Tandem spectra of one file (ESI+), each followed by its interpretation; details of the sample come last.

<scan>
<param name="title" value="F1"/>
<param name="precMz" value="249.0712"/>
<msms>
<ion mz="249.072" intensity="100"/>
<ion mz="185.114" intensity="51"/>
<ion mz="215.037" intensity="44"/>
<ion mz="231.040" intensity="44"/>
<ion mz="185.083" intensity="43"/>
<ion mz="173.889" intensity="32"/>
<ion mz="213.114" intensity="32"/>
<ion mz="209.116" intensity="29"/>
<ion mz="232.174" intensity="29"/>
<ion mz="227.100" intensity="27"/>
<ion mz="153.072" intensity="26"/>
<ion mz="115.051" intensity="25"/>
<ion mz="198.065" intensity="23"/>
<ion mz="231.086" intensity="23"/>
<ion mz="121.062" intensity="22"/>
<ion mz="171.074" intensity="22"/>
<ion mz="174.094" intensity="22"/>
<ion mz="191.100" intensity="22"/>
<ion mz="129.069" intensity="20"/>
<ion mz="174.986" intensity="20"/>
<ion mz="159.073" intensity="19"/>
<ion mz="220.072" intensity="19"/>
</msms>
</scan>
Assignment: Composition C11H14NaO5+; not identified further. Another ion of the same compound would help confirm this. Retention time: 2.6 min.

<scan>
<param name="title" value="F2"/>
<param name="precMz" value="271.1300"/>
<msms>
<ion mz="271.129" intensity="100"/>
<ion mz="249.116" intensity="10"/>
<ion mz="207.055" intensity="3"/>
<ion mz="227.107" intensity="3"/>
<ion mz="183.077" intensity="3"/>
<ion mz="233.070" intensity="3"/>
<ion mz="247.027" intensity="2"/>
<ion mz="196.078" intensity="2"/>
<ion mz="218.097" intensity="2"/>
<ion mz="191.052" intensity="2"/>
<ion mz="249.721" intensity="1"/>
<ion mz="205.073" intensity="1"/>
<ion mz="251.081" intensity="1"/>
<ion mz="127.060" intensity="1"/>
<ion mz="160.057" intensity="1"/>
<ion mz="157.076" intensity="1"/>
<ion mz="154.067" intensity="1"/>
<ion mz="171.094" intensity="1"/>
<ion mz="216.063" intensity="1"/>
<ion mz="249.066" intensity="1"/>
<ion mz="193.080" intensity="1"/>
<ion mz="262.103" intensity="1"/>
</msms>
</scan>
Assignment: Best ion formula, uncertain: C15H20NaO3+. Another ion of the same compound would help confirm this. Retention time: 2.6 min.

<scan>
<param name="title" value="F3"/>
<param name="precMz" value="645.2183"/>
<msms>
<ion mz="181.048" intensity="100" assignment="C9H9O4+"/>
<ion mz="199.057" intensity="14"/>
<ion mz="303.124" intensity="12"/>
<ion mz="325.094" intensity="12"/>
<ion mz="343.098" intensity="11"/>
<ion mz="337.102" intensity="8"/>
<ion mz="182.055" intensity="8"/>
<ion mz="365.138" intensity="7" assignment="C22H21O5+"/>
<ion mz="285.024" intensity="6" assignment="C11H9O9+"/>
<ion mz="344.104" intensity="5"/>
<ion mz="381.147" intensity="4"/>
<ion mz="313.087" intensity="4"/>
<ion mz="445.285" intensity="4"/>
<ion mz="369.226" intensity="3"/>
<ion mz="249.107" intensity="3"/>
<ion mz="315.047" intensity="3"/>
<ion mz="345.092" intensity="3"/>
<ion mz="478.237" intensity="3"/>
<ion mz="183.055" intensity="3"/>
<ion mz="307.152" intensity="3"/>
<ion mz="333.134" intensity="3"/>
<ion mz="389.088" intensity="3"/>
</msms>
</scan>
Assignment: Ion C32H37O14+, likely [M+H]+ of C32H36O14; structure open. (p = 0.72). Retention time: 2.6 min.

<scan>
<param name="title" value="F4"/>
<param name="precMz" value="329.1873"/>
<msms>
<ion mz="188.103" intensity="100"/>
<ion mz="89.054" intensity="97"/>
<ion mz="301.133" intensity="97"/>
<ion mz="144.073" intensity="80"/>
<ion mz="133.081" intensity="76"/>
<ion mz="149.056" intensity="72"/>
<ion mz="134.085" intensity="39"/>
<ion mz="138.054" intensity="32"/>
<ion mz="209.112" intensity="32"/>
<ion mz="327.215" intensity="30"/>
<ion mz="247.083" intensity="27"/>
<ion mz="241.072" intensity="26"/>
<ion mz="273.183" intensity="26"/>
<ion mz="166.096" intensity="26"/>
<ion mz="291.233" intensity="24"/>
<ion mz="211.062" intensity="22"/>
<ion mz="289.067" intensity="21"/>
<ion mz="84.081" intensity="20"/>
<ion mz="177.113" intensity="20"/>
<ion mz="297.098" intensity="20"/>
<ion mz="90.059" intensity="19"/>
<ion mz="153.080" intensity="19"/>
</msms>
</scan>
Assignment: By mass alone: 84.081 C5H10N+. Possible markers: 84.081 (lysine or pipecolate immonium). No confident formula. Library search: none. Retention time: 2.7 min.

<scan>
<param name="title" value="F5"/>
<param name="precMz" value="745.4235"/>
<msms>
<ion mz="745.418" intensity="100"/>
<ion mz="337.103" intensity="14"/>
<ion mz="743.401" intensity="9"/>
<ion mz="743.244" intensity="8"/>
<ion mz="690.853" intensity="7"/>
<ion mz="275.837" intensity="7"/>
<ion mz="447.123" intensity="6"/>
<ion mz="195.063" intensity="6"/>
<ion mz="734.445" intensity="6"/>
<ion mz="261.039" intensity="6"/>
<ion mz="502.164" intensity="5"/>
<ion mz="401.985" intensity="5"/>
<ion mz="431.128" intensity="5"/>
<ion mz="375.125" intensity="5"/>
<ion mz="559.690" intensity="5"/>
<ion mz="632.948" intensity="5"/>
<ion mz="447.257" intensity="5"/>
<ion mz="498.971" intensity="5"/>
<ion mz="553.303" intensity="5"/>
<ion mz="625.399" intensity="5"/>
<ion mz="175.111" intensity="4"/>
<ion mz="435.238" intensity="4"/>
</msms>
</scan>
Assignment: Best ion formula, uncertain: C32H66NaO17+. Another ion of the same compound would help confirm this. Retention time: 2.8 min.

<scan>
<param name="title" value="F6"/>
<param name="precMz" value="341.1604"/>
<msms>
<ion mz="170.055" intensity="100"/>
<ion mz="169.048" intensity="84" assignment="C8H9O4+ (loss of C9H16O3)"/>
<ion mz="341.157" intensity="22" assignment="C17H25O7+ precursor"/>
<ion mz="163.072" intensity="16"/>
<ion mz="339.113" intensity="9"/>
<ion mz="141.051" intensity="9"/>
<ion mz="339.177" intensity="9"/>
<ion mz="245.115" intensity="7" assignment="C15H17O3+ (loss of C2H8O4)"/>
<ion mz="155.032" intensity="7" assignment="C7H7O4+ (loss of C10H18O3)"/>
<ion mz="305.137" intensity="6" assignment="C17H21O5+ (loss of 2 H2O)"/>
<ion mz="291.118" intensity="6" assignment="C16H19O5+ (loss of CH6O2)"/>
<ion mz="207.063" intensity="6" assignment="C11H11O4+ (loss of C6H14O3)"/>
<ion mz="167.067" intensity="5"/>
<ion mz="171.058" intensity="5"/>
<ion mz="181.047" intensity="4" assignment="C9H9O4+ (loss of C8H16O3)"/>
<ion mz="267.155" intensity="4"/>
<ion mz="153.051" intensity="4"/>
<ion mz="140.047" intensity="3"/>
<ion mz="177.048" intensity="3"/>
<ion mz="179.063" intensity="3"/>
<ion mz="229.096" intensity="3"/>
<ion mz="246.121" intensity="3"/>
</msms>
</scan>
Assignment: Ion C17H25O7+, likely [M+H]+ of C17H24O7; structure open. (p = 0.84). Retention time: 2.8 min.

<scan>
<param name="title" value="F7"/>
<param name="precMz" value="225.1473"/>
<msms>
<ion mz="225.147" intensity="100" assignment="C13H21O3+ precursor"/>
<ion mz="207.139" intensity="76" assignment="C13H19O2+ (loss of H2O)"/>
<ion mz="209.151" intensity="15"/>
<ion mz="208.141" intensity="10"/>
<ion mz="165.133" intensity="7"/>
<ion mz="99.038" intensity="7"/>
<ion mz="127.069" intensity="6"/>
<ion mz="121.064" intensity="6" assignment="C8H9O+ (loss of C5H12O2)"/>
<ion mz="208.097" intensity="5"/>
<ion mz="91.048" intensity="5"/>
<ion mz="86.093" intensity="5"/>
<ion mz="137.096" intensity="5" assignment="C9H13O+ (loss of C4H8O2)"/>
<ion mz="173.128" intensity="5"/>
<ion mz="181.118" intensity="4"/>
<ion mz="107.081" intensity="4"/>
<ion mz="139.069" intensity="4"/>
<ion mz="206.112" intensity="4"/>
<ion mz="92.046" intensity="3"/>
<ion mz="123.055" intensity="3"/>
<ion mz="129.992" intensity="3"/>
<ion mz="156.091" intensity="3"/>
<ion mz="204.091" intensity="3"/>
</msms>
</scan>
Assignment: Ion C13H21O3+, likely [M+H]+ of C13H20O3; structure open. This scan alone may not settle the call. (p = 0.89). Retention time: 2.9 min.

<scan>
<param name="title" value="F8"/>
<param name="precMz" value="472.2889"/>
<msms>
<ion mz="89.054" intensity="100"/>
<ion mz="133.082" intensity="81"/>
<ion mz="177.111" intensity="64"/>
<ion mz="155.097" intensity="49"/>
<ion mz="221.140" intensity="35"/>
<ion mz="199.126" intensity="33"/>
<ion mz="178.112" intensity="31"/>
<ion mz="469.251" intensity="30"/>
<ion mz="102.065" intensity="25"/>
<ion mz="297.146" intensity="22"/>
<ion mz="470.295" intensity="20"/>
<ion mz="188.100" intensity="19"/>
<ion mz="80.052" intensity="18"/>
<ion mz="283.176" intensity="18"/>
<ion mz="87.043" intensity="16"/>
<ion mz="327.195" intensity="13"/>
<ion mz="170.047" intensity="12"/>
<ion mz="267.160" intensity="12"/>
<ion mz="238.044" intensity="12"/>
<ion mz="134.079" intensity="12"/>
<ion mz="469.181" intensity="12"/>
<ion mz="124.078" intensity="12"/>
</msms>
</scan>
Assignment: By mass alone: 134.079 C5H12NO3+, 87.043 C4H7O2+. No confident formula. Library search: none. Retention time: 2.9 min.

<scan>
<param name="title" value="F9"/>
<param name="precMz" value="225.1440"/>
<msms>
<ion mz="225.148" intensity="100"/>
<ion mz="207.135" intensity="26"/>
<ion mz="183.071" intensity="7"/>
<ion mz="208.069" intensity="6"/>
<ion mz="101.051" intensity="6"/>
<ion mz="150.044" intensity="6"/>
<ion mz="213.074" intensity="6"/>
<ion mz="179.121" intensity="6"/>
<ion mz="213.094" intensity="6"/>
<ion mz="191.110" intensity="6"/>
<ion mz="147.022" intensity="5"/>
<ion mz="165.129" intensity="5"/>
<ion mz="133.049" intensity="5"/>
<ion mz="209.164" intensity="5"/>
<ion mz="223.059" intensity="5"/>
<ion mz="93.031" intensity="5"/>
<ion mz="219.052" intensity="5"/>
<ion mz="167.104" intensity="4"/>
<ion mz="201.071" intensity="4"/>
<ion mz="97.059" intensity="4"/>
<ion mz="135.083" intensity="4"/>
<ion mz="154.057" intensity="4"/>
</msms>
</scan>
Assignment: Formula candidates: C8H21N2O5+, score 0.09. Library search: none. Retention time: 2.9 min.

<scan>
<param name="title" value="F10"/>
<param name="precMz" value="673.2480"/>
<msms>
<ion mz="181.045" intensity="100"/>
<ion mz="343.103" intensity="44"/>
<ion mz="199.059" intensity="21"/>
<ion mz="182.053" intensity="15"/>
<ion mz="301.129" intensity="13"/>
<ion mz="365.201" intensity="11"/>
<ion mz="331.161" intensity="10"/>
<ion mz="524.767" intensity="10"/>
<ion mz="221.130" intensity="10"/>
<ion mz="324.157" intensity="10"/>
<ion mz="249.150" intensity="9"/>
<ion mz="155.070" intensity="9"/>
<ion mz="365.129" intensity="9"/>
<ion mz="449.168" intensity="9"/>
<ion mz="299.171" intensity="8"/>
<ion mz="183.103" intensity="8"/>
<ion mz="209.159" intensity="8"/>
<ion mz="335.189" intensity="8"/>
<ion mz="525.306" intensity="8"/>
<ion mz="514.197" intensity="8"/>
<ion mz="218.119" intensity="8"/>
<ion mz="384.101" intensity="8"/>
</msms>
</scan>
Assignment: Best ion formula, uncertain: C34H41O14+. This scan alone may not settle the call. Some main peaks are unassigned, so the spectrum may be mixed. Retention time: 3.0 min.

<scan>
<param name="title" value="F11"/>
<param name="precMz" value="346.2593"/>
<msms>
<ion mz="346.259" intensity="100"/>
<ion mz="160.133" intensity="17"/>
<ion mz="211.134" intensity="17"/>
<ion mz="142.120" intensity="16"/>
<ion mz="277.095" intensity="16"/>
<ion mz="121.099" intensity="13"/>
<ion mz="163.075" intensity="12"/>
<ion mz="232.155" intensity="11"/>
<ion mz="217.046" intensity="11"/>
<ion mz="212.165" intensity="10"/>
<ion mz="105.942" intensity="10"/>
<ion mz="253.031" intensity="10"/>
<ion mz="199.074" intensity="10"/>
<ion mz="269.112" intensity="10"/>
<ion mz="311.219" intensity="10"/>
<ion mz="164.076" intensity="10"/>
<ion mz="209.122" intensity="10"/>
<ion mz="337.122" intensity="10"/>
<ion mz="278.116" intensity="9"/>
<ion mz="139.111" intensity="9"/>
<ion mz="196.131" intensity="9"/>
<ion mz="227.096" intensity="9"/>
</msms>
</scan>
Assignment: Composition C18H36NO5+; not identified further. This scan alone may not settle the call. Retention time: 3.0 min.

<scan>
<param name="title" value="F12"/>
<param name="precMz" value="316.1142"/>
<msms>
<ion mz="149.057" intensity="100"/>
<ion mz="316.116" intensity="14" assignment="C15H19NNaO5+ precursor"/>
<ion mz="150.060" intensity="11"/>
<ion mz="105.028" intensity="5"/>
<ion mz="111.080" intensity="4" assignment="C7H11O+"/>
<ion mz="99.080" intensity="3"/>
<ion mz="234.979" intensity="3"/>
<ion mz="231.134" intensity="3"/>
<ion mz="271.182" intensity="3"/>
<ion mz="151.064" intensity="2"/>
<ion mz="278.120" intensity="2"/>
<ion mz="221.091" intensity="2"/>
<ion mz="188.072" intensity="2"/>
<ion mz="185.054" intensity="2"/>
<ion mz="258.086" intensity="2"/>
<ion mz="272.876" intensity="2"/>
<ion mz="190.047" intensity="2"/>
<ion mz="297.187" intensity="2"/>
<ion mz="298.195" intensity="2"/>
<ion mz="170.987" intensity="2"/>
<ion mz="281.139" intensity="2"/>
<ion mz="133.061" intensity="2"/>
</msms>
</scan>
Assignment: Best ion formula, uncertain: C15H19NNaO5+. Class: Benzene and substituted derivatives. Another ion of the same compound would help confirm this. (p = 0.89). Retention time: 3.1 min.

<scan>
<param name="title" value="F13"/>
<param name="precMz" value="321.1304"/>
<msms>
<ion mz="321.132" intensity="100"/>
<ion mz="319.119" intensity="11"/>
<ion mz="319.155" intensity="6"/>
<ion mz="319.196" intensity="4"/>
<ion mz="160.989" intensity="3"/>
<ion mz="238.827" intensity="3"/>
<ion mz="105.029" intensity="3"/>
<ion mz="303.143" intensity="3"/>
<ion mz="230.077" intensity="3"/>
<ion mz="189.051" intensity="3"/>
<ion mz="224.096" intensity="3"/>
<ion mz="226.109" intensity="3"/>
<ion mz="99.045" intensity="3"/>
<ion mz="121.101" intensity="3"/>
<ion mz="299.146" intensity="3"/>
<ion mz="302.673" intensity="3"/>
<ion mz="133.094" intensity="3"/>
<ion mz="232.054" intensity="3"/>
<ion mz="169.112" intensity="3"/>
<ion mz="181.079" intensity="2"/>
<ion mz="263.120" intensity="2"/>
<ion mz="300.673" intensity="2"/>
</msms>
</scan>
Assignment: By mass alone: 121.101 C9H13+, 99.045 C5H7O2+. No confident formula. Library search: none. Retention time: 3.1 min.

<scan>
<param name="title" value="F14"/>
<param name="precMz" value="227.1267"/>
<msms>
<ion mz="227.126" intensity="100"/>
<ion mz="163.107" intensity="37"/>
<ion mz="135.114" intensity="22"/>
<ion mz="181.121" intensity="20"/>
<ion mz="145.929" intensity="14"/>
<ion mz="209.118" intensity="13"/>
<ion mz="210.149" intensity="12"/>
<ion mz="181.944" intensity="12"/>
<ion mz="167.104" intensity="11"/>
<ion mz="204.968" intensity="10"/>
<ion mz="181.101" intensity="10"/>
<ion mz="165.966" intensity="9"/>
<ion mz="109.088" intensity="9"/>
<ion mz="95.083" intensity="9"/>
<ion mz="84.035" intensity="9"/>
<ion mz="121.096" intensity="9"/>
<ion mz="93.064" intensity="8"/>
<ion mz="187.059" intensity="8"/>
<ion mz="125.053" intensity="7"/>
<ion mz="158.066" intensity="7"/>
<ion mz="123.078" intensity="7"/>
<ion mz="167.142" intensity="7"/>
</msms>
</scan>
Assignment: Best ion formula, uncertain: C12H19O4+. Retention time: 3.1 min.

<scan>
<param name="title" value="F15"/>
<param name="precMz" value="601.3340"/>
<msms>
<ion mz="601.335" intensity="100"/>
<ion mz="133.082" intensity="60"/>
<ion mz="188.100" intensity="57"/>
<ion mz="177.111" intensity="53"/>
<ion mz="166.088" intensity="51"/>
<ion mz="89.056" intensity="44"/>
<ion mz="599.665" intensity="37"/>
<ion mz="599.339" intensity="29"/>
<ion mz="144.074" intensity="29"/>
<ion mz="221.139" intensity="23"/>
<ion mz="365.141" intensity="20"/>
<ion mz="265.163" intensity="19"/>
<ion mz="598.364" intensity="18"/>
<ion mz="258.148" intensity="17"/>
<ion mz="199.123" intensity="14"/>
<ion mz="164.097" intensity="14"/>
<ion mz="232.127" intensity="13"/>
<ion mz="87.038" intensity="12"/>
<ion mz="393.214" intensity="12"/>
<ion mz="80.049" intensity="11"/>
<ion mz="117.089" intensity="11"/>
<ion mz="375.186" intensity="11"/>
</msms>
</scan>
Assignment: Best ion formula, uncertain: C32H50NaO9+. Another ion of the same compound would help confirm this. Retention time: 3.2 min.

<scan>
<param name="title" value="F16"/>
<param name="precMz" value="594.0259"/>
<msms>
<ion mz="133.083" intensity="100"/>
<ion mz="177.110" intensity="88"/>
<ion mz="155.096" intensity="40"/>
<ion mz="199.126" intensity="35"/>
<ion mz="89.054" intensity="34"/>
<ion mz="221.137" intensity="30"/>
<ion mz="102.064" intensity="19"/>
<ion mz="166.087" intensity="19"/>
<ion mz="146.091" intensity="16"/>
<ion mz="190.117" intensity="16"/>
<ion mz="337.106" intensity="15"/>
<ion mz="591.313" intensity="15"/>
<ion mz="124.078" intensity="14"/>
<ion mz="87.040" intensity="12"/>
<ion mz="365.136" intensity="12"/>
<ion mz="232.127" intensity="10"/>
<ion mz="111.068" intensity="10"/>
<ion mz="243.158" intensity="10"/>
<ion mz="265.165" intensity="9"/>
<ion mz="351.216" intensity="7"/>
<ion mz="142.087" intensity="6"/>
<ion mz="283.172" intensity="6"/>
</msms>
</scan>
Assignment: By mass alone: 142.087 C7H12NO2+, 102.064 C3H8N3O+. No confident formula. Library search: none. Retention time: 3.2 min.

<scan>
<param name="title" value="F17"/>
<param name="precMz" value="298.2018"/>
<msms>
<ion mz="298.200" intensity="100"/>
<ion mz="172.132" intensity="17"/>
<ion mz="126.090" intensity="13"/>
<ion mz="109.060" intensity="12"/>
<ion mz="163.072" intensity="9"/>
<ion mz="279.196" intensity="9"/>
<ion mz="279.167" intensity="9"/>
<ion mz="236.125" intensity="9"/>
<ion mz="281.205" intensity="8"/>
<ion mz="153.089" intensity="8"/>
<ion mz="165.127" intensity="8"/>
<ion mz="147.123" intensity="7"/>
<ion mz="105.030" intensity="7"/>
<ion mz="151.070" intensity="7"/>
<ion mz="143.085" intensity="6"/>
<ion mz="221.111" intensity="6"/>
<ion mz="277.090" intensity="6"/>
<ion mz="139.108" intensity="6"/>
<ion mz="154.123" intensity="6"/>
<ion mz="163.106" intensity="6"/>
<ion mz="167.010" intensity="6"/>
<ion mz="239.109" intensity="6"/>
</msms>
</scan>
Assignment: Best ion formula, uncertain: C16H28NO4+. Retention time: 3.2 min.

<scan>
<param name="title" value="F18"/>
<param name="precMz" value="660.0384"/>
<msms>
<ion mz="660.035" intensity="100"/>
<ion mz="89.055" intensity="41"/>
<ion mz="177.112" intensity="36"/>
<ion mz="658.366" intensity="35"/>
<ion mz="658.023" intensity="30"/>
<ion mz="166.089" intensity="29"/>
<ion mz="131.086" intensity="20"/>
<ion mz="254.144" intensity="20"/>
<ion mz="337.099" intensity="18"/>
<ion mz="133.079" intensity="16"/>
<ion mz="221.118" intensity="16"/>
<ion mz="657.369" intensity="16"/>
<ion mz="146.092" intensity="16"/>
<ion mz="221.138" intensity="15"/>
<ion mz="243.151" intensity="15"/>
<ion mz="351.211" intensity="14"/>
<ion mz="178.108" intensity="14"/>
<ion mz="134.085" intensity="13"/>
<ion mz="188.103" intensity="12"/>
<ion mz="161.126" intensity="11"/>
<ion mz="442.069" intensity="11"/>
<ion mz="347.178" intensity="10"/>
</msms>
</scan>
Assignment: By mass alone: 131.086 C10H11+. No confident formula. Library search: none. Retention time: 3.2 min.

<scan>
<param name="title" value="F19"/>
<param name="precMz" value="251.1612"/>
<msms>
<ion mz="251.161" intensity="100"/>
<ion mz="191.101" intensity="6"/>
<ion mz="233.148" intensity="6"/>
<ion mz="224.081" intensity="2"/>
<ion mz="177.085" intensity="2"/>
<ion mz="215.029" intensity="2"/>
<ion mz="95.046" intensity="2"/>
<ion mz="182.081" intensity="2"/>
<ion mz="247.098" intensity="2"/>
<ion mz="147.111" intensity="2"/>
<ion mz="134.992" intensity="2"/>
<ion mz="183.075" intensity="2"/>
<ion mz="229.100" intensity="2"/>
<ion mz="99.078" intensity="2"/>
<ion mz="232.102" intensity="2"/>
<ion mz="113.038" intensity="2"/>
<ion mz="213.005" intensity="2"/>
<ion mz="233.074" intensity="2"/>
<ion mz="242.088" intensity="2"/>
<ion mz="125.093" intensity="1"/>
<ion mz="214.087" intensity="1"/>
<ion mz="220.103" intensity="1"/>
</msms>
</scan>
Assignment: By mass alone: 147.111 C6H15N2O2+. No confident formula. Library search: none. Retention time: 3.3 min.

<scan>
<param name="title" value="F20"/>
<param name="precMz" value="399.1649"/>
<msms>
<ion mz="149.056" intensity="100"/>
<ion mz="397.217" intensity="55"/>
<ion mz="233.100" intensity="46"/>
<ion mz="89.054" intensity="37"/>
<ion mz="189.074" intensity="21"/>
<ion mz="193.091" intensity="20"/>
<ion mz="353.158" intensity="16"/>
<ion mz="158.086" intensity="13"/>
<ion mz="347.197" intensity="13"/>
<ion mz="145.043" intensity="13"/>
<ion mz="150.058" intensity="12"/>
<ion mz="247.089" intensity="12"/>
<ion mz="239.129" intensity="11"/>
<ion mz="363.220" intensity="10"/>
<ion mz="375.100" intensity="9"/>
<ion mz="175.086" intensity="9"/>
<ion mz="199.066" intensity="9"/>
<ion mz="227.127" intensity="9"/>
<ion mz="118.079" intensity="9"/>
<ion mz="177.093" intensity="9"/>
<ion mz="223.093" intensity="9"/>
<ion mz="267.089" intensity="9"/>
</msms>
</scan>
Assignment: Composition C19H27O9+; not identified further. This scan alone may not settle the call. Some main peaks are unassigned, so the spectrum may be mixed. Retention time: 3.3 min.

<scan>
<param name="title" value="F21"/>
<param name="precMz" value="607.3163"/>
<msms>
<ion mz="387.205" intensity="100"/>
<ion mz="607.316" intensity="62" assignment="C33H43N4O7+ precursor"/>
<ion mz="369.196" intensity="42" assignment="C25H25N2O+"/>
<ion mz="388.211" intensity="18" assignment="C22H30NO5+"/>
<ion mz="366.137" intensity="17"/>
<ion mz="365.136" intensity="15"/>
<ion mz="367.212" intensity="10"/>
<ion mz="351.185" intensity="9"/>
<ion mz="287.117" intensity="8" assignment="C19H15N2O+"/>
<ion mz="370.202" intensity="8"/>
<ion mz="605.296" intensity="8"/>
<ion mz="261.108" intensity="7" assignment="C10H17N2O6+"/>
<ion mz="605.378" intensity="5"/>
<ion mz="353.226" intensity="5"/>
<ion mz="367.174" intensity="5"/>
<ion mz="389.199" intensity="5"/>
<ion mz="354.231" intensity="4"/>
<ion mz="262.114" intensity="4"/>
<ion mz="177.108" intensity="4"/>
<ion mz="277.203" intensity="3"/>
<ion mz="367.141" intensity="3"/>
<ion mz="137.059" intensity="3"/>
</msms>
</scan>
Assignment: Best ion formula, uncertain: C33H43N4O7+. This scan alone may not settle the call. (p = 0.71). Retention time: 3.4 min.

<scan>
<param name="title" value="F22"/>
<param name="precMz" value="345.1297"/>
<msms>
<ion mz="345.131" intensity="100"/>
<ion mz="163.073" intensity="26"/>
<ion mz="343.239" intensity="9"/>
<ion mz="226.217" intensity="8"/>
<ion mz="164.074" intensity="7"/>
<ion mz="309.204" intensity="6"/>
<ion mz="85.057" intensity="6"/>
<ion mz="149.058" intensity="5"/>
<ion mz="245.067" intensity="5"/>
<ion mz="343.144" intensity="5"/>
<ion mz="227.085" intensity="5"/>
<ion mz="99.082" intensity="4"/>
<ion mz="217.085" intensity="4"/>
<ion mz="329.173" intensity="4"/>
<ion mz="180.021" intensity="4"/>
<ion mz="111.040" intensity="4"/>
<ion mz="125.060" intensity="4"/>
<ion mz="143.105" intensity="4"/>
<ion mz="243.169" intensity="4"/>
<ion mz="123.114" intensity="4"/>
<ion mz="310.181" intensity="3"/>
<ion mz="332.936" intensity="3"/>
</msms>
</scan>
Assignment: Best ion formula, uncertain: C17H22NaO6+. This scan alone may not settle the call. Retention time: 3.6 min.

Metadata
Source: Homo sapiens
MS platform: maXis
Clinical group: healthy
Material: skin
Dataset: DrugMetabolism
